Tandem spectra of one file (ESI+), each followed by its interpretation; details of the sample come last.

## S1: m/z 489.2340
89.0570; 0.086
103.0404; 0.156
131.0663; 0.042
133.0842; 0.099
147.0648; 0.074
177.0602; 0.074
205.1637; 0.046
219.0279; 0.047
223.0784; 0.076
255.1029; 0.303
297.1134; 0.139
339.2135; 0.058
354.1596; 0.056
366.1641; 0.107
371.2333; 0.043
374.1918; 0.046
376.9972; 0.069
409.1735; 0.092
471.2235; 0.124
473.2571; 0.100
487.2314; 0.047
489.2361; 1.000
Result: Neutral losses: H2O to 471.2235. Candidate ion formulas, none certain: C24H33N4O7+, score 0.14. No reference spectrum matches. It comes off at 2.8 min.

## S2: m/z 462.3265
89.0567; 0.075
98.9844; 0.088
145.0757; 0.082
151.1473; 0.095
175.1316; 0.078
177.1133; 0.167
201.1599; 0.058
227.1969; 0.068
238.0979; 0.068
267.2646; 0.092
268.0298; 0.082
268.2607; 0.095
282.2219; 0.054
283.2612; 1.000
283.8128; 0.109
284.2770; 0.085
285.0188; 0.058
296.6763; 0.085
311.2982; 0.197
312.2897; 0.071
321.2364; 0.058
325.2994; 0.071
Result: Low-mass fragments fit 151.1473 C11H19+, 145.0757 C9H9N2+. No formula scored well. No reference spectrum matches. It comes off at 8.0 min.

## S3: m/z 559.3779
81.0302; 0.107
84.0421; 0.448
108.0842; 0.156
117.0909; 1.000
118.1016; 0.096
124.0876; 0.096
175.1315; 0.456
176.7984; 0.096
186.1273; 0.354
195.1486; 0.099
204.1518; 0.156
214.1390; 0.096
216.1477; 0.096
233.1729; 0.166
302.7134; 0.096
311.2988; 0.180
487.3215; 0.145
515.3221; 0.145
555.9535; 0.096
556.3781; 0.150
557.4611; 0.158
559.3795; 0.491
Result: No formula scored well. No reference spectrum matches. It comes off at 8.9 min.

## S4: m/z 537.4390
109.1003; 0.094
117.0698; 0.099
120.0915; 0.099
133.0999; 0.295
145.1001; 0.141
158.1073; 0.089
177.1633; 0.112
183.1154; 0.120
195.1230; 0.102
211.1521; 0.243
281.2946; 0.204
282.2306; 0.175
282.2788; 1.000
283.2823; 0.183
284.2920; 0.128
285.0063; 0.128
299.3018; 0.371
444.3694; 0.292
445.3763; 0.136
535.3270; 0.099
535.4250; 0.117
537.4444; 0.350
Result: Low-mass fragments fit 145.1001 C11H13+, 117.0698 C9H9+, 109.1003 C8H13+. No formula scored well. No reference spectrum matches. It comes off at 9.6 min.

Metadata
Source: Homo sapiens
Instrument: maXis
Study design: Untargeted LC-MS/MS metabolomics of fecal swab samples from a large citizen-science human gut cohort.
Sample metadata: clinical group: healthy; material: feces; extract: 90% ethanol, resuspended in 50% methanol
Title: AmericanGut3K dataset
Keywords: Fecal
Accession: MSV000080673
